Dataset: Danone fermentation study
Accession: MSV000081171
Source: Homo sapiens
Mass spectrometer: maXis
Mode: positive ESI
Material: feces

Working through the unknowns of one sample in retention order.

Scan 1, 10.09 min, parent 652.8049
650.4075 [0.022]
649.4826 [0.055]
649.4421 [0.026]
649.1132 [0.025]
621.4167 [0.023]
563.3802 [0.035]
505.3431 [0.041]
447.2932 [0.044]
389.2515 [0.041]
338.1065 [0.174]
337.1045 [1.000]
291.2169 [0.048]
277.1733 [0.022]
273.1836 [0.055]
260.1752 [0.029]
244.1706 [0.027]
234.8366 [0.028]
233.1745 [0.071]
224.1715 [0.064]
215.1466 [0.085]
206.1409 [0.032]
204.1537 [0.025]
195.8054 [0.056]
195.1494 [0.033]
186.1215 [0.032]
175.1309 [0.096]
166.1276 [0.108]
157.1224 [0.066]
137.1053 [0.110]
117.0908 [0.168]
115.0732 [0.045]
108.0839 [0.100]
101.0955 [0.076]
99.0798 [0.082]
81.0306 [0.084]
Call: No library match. Formula: undetermined. Fragments with one fitting formula: 157.1224 C9H17O2+, 117.0908 C6H13O2+.

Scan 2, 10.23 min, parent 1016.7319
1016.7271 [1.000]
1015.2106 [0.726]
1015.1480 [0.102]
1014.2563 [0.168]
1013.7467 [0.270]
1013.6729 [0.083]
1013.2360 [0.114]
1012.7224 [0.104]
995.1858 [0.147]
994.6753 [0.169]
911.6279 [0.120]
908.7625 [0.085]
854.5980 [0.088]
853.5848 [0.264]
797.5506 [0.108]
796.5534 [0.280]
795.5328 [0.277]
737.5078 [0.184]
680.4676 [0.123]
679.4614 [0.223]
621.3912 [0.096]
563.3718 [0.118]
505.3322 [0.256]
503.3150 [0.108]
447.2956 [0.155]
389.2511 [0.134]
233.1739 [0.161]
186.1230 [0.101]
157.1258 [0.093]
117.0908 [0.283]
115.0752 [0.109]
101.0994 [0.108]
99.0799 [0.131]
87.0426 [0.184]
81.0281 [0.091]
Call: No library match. Formula: undetermined. Fragments with one fitting formula: 117.0908 C6H13O2+, 115.0752 C6H11O2+.

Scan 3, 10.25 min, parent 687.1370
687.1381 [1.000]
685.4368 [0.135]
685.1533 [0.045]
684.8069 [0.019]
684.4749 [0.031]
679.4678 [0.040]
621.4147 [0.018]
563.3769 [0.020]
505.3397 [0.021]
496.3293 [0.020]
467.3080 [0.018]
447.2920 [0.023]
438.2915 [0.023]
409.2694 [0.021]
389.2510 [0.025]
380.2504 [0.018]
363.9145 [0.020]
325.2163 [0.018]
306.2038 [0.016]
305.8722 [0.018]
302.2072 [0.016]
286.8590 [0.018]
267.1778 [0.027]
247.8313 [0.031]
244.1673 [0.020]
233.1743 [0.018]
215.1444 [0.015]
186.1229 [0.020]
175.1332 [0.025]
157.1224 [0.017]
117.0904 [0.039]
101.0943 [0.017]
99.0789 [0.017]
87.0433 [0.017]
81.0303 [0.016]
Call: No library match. Formula: undetermined. Fragments with one fitting formula: 157.1224 C9H17O2+, 87.0433 C4H7O2+.

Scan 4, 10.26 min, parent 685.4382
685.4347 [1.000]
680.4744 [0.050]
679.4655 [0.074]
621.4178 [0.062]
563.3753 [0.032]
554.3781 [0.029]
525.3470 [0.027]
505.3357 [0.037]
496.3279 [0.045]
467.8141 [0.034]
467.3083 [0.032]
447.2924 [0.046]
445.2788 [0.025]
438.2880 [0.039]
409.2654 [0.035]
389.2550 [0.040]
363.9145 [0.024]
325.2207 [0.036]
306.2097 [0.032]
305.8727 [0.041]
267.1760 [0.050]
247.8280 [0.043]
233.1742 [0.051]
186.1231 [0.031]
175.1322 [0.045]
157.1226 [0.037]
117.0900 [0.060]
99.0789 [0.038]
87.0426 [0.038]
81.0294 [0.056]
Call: Tentative composition C42H63NaO4P+. This ion alone may not settle the call.

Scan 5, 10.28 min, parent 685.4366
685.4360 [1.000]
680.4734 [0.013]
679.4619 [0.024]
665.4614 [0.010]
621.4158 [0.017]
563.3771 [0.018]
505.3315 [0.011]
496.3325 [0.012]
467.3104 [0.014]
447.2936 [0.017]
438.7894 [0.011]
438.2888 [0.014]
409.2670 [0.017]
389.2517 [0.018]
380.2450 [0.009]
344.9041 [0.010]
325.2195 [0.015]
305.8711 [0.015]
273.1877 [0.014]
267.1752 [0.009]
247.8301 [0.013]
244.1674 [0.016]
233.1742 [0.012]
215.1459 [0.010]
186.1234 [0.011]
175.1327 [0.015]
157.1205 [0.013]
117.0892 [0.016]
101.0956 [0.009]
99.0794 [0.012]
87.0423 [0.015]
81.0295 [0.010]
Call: Tentative composition C42H63NaO4P+. This ion alone may not settle the call.

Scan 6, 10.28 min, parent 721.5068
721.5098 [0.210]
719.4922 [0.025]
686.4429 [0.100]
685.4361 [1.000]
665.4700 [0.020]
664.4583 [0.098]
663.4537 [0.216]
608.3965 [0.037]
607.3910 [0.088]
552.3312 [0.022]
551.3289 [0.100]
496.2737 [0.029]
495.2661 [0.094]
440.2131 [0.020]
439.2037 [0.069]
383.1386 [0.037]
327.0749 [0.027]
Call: Tentative composition C44H70N2O4P+. This ion alone may not settle the call. Some main peaks are unassigned, so the spectrum may be mixed.

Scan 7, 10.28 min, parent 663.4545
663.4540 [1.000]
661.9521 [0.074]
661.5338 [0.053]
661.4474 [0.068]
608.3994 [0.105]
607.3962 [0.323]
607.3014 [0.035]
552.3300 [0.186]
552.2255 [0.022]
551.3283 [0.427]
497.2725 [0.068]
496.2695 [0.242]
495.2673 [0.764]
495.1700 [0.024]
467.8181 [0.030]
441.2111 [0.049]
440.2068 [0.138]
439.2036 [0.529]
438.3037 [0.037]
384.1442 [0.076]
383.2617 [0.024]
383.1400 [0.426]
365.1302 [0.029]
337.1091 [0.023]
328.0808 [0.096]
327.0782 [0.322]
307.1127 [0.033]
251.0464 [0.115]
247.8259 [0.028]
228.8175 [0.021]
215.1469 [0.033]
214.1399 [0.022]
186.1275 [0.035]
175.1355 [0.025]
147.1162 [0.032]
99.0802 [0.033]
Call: Likely Tris(2,4-di-tert-butylphenyl)phosphate, CC(C)(C)c1ccc(OP(=O)(Oc2ccc(C(C)(C)C)cc2C(C)(C)C)Oc2ccc(C(C)(C)C)cc2C(C)(C)C)c(C(C)(C)C)c1 (C42H63O4P, [M+H]+).

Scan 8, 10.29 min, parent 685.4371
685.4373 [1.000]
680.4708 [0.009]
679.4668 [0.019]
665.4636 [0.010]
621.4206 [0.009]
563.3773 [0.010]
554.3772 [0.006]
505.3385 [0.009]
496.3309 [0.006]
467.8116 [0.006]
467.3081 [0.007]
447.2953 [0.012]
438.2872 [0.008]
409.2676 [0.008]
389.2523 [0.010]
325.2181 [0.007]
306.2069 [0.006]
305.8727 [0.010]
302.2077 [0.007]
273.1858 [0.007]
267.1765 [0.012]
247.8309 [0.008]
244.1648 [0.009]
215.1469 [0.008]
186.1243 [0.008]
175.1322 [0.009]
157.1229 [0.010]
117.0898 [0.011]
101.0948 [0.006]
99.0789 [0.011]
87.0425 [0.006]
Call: Tentative composition C42H63NaO4P+. This ion alone may not settle the call.

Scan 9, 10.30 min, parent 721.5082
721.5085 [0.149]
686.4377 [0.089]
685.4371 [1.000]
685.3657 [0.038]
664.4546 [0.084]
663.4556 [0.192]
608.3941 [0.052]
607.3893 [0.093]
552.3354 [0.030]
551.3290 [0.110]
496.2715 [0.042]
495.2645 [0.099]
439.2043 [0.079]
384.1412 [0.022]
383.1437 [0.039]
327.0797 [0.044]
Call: Tentative composition C44H70N2O4P+. This ion alone may not settle the call. Some main peaks are unassigned, so the spectrum may be mixed.

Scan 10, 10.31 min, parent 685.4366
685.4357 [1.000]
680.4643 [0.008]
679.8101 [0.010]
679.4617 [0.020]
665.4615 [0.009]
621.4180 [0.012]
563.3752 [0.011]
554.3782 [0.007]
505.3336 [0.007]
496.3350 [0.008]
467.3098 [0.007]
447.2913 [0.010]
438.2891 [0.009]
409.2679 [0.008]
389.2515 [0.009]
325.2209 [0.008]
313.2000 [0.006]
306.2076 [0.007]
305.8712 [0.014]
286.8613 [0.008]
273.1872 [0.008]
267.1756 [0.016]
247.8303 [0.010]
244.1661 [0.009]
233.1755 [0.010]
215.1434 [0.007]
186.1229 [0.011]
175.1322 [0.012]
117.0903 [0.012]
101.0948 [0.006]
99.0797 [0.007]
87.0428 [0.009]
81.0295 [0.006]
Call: Tentative composition C42H63NaO4P+. This ion alone may not settle the call.

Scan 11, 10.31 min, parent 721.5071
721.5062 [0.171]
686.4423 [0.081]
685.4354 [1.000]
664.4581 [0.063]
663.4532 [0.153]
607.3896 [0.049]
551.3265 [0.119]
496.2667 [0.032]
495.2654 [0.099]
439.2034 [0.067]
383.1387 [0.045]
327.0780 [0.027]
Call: Tentative composition C44H70N2O4P+. This ion alone may not settle the call. Some main peaks are unassigned, so the spectrum may be mixed.

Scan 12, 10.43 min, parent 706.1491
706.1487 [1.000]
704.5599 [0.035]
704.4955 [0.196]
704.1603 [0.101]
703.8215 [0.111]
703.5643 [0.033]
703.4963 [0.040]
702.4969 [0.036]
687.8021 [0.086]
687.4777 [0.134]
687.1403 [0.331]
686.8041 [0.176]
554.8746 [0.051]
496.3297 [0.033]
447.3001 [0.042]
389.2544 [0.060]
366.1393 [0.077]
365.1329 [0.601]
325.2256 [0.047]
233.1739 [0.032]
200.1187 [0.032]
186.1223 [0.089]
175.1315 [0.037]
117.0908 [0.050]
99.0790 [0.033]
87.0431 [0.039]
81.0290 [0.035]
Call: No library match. Formula: undetermined. Fragments with one fitting formula: 117.0908 C6H13O2+, 87.0431 C4H7O2+.

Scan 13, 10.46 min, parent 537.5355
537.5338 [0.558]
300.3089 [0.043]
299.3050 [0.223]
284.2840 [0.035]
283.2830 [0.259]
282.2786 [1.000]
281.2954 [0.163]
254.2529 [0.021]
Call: Tentatively N-[2-(hexadecanoylamino)ethyl]hexadecanamide, CCCCCCCCCCCCCCCC(=O)NCCNC(=O)CCCCCCCCCCCCCCC or a related isomer (C34H68N2O2, [M+H]+). Class: Fatty Acyls.
Ranked candidates for C34H68N2O2 [M+H]+: N-[2-(hexadecanoylamino)ethyl]hexadecanamide, CCCCCCCCCCCCCCCC(=O)NCCNC(=O)CCCCCCCCCCCCCCC (0.68); other (0.32)
Peaks: 281.2954: C18H37N2+; 282.2786: C18H36NO+; 299.3050: C18H39N2O+; 537.5338: C34H69N2O2+ (precursor)

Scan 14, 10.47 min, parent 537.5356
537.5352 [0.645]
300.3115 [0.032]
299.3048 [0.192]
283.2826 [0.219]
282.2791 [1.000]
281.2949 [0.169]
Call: Tentatively N-[2-(hexadecanoylamino)ethyl]hexadecanamide, CCCCCCCCCCCCCCCC(=O)NCCNC(=O)CCCCCCCCCCCCCCC or a related isomer (C34H68N2O2, [M+H]+). Class: Fatty Acyls.
Ranked candidates for C34H68N2O2 [M+H]+: N-[2-(hexadecanoylamino)ethyl]hexadecanamide, CCCCCCCCCCCCCCCC(=O)NCCNC(=O)CCCCCCCCCCCCCCC (0.68); other (0.32)
Peaks: 281.2949: C18H37N2+; 282.2791: C18H36NO+; 299.3048: C18H39N2O+; 537.5352: C34H69N2O2+ (precursor)

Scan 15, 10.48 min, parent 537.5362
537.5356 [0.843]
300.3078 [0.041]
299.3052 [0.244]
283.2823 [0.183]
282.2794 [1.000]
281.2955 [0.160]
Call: Tentatively N-[2-(hexadecanoylamino)ethyl]hexadecanamide, CCCCCCCCCCCCCCCC(=O)NCCNC(=O)CCCCCCCCCCCCCCC or a related isomer (C34H68N2O2, [M+H]+). Class: Fatty Acyls.
Ranked candidates for C34H68N2O2 [M+H]+: N-[2-(hexadecanoylamino)ethyl]hexadecanamide, CCCCCCCCCCCCCCCC(=O)NCCNC(=O)CCCCCCCCCCCCCCC (0.68); other (0.32)
Peaks: 281.2955: C18H37N2+; 282.2794: C18H36NO+; 299.3052: C18H39N2O+; 537.5356: C34H69N2O2+ (precursor)

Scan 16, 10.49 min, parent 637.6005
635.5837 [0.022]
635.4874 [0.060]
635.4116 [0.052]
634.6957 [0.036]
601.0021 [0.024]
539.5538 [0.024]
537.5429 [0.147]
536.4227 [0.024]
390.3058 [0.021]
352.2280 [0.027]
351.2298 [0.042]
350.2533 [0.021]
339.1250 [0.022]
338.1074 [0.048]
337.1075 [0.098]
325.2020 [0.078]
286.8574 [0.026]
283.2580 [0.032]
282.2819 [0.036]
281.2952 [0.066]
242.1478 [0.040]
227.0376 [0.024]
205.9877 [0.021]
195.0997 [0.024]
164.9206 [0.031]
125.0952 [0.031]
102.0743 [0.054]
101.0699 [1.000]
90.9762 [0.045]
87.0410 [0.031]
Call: Likely inorganic or metal-containing ion. This scan alone may not settle the call.
